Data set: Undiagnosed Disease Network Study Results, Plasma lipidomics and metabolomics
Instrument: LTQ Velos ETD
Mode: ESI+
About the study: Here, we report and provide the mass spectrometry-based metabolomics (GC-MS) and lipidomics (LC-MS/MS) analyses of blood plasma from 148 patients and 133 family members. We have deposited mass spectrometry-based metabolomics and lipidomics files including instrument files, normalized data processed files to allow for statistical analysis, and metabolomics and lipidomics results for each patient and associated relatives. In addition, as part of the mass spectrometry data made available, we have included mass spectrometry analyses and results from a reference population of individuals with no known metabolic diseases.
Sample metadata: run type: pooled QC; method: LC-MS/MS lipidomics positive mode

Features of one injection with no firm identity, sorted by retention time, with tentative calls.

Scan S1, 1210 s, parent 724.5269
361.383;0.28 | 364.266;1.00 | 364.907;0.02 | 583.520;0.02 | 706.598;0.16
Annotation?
Best ion formula, uncertain: C41H75NO7P+. A better scan would help confirm this.

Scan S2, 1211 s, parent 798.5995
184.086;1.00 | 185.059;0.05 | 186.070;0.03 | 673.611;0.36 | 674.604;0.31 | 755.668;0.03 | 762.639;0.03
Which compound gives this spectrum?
Best ion formula, uncertain: C45H85NO8P+. A better scan would help confirm this. Estimated probability 0.74.
Peaks:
  673.611: C44H81O4+

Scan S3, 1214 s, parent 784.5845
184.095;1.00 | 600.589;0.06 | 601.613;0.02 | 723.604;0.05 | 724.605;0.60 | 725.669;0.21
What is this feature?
Best ion formula, uncertain: C44H83NO8P+.

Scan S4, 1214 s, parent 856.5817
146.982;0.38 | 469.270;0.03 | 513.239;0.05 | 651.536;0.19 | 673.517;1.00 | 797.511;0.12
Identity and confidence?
A weak lead: PC 40:6, C48H84NO8P, [M+Na]+. Estimated probability 0.61.
Peaks:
  797.511: C45H75NaO8P+ (loss of C3H9N)
  513.239: C27H39NaO6P+
  146.982: C2H5NaO4P+

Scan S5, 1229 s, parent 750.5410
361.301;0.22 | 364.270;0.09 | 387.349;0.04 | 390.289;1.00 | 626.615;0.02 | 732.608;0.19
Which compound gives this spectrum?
Best ion formula, uncertain: C43H77NO7P+. A better scan would help confirm this. Estimated probability 0.65.

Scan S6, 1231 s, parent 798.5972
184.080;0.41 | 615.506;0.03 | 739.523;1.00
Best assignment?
Best ion formula, uncertain: C45H85NO8P+. A better scan would help confirm this.

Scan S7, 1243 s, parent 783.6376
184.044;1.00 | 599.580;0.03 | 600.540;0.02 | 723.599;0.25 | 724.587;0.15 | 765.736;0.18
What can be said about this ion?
Likely the lipid SM 40:3;O2 (C45H87N2O6P, [M+H]+). A better scan would help confirm this. Estimated probability 0.80.
Peaks:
  724.587: C42H81N2O5P+•

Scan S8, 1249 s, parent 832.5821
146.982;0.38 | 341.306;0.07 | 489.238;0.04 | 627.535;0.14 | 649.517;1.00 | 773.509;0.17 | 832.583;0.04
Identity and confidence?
A weak lead: PC 38:4, C46H84NO8P, [M+Na]+. Estimated probability 0.50.
Peaks:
  832.583: precursor
  773.509: C43H75NaO8P+ (loss of C3H9N)
  489.238: C25H39NaO6P+
  341.306: C21H41O3+
  146.982: C2H5NaO4P+

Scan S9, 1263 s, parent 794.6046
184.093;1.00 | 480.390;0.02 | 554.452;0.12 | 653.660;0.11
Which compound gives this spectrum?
Best ion formula, uncertain: C46H85NO7P+. A better scan would help confirm this.

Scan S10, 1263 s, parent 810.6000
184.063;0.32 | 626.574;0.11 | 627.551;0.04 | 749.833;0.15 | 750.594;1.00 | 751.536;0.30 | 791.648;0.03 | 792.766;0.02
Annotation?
Likely formula C46H84NO8P ([M+H]+, ion C46H85NO8P+). A better scan would help confirm this. Estimated probability 0.74.
Peaks:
  750.594: C45H83O6P+•
  627.551: C45H71O+
  626.574: C38H76NO5+

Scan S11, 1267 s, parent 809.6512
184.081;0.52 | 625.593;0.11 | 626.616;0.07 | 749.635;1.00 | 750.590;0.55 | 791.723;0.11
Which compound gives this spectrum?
Likely the lipid SM 42:4;O2 (C47H89N2O6P, [M+H]+). A better scan would help confirm this. Estimated probability 0.74.
Peaks:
  750.590: C45H83O6P+•
  749.635: C45H86N2O4P+ (loss of C2H4O2)
  625.593: C43H77O2+

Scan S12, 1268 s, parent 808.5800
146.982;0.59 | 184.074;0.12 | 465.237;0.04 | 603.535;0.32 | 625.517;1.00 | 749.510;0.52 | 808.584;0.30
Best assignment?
Best ion formula, uncertain: C44H84NNaO8P+. Estimated probability 0.64.
Peaks:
  808.584: precursor
  749.510: C41H75NaO8P+ (loss of C3H9N)
  146.982: C2H5NaO4P+

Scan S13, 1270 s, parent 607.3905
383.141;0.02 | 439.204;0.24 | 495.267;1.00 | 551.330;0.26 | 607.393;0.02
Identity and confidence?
Likely formula C38H55O4P ([M+H]+, ion C38H56O4P+). Estimated probability 0.88.
Possible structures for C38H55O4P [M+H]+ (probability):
  CC(C)(C)c1ccc(OP(=O)(Oc2ccc(C(C)(C)C)cc2C(C)(C)C)Oc2ccc(C(C)(C)C)cc2C(C)(C)C)cc1 (in silico): 16%
  (2-tert-butylphenyl) bis(2,4-ditert-butylphenyl) phosphate, CC(C)(C)c1ccc(OP(=O)(Oc2ccccc2C(C)(C)C)Oc2ccc(C(C)(C)C)cc2C(C)(C)C)c(C(C)(C)C)c1: 4%
  other: 80%
Peaks:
  607.393: precursor
  551.330: C34H48O4P+ (loss of C4H8)
  495.267: C30H40O4P+
  439.204: C26H32O4P+

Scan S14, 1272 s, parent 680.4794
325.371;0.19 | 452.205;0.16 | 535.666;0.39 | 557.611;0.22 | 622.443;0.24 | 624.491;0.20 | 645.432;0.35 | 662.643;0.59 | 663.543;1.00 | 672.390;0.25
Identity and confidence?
Best ion formula, uncertain: C42H67NO4P+. This ion alone may not settle the call.

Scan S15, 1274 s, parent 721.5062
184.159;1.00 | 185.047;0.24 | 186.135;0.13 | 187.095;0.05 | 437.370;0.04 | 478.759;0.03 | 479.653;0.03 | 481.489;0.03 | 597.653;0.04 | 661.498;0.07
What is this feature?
Best ion formula, uncertain: C38H73O12+. A better scan would help confirm this. Much of the strong signal is not assigned to this ion.

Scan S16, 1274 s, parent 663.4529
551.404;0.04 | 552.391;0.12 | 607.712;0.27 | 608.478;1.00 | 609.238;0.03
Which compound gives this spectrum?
Composition C42H64O4P+; not identified further. A better scan would help confirm this.

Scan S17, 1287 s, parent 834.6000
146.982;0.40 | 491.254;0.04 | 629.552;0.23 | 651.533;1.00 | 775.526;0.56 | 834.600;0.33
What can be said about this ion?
Best ion formula, uncertain: C46H86NNaO8P+. Estimated probability 0.59.
Peaks:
  834.600: precursor
  775.526: C43H77NaO8P+ (loss of C3H9N)
  629.552: C41H73O4+
  146.982: C2H5NaO4P+

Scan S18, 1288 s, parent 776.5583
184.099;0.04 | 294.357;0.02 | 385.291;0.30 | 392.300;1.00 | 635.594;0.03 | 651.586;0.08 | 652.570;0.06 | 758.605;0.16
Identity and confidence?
Best ion formula, uncertain: C45H79NO7P+. A better scan would help confirm this.

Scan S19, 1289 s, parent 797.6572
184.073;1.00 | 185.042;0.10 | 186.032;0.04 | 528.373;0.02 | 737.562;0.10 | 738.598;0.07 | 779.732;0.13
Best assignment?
Best ion formula, uncertain: C46H90N2O6P+. A better scan would help confirm this. Estimated probability 0.65.
Peaks:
  184.073: C5H15NO4P+

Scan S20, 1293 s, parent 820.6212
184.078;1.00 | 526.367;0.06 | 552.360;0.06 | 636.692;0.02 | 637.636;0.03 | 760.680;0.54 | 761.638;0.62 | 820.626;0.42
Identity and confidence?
Best ion formula, uncertain: C48H87NO7P+. Much of the strong signal is not assigned to this ion.

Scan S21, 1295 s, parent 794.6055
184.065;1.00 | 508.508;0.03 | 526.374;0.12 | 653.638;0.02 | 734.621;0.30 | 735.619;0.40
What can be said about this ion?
Best ion formula, uncertain: C46H85NO7P+. Estimated probability 0.82.

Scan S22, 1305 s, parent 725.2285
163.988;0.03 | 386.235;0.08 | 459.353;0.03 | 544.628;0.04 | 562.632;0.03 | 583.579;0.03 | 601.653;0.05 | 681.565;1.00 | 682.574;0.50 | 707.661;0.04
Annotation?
Best ion formula, uncertain: C33H41O18+. A better scan would help confirm this. Much of the strong signal is not assigned to this ion.

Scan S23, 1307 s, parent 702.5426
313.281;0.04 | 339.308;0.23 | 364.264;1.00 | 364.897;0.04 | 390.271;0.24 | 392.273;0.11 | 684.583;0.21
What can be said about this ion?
Best ion formula, uncertain: C39H77NO7P+. Estimated probability 0.82.
Peaks:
  364.264: C25H34NO+

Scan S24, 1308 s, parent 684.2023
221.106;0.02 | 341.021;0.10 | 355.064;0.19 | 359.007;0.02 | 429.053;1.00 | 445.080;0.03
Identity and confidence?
Likely siloxane background ion. A better scan would help confirm this. Estimated probability 0.93.

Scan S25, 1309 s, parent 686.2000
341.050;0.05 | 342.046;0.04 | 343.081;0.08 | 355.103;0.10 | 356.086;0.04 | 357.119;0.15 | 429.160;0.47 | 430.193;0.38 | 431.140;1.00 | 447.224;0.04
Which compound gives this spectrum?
Likely siloxane background ion. A better scan would help confirm this. Estimated probability 0.93.

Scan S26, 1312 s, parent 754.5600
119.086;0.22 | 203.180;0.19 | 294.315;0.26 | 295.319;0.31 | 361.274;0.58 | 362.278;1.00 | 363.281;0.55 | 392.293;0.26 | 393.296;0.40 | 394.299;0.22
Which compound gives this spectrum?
Low-mass fragments fit 119.086 C9H11+. Formula: undetermined. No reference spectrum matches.

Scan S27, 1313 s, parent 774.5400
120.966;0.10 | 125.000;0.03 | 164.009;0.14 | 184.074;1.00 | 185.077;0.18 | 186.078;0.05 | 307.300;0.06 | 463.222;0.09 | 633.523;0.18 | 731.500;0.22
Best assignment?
Best ion formula, uncertain: C43H78NNaO7P+. Likely class: Glycerophospholipids. A better scan would help confirm this. Estimated probability 0.76.
Peaks:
  731.500: C41H73NaO7P+ (loss of C2H5N)
  463.222: C23H37NaO6P+
  307.300: C21H39O+
  164.009: C2H8NNaO4P+

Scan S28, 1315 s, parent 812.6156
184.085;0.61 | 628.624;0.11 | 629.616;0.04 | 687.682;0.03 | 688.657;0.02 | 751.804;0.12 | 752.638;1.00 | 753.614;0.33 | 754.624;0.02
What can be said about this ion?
Best ion formula, uncertain: C46H87NO8P+.

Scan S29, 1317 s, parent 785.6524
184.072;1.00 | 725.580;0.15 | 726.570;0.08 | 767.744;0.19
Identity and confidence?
Best ion formula, uncertain: C45H90N2O6P+.

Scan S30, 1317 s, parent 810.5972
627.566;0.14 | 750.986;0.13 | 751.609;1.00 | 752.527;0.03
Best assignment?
Best ion formula, uncertain: C46H85NO8P+. A better scan would help confirm this.
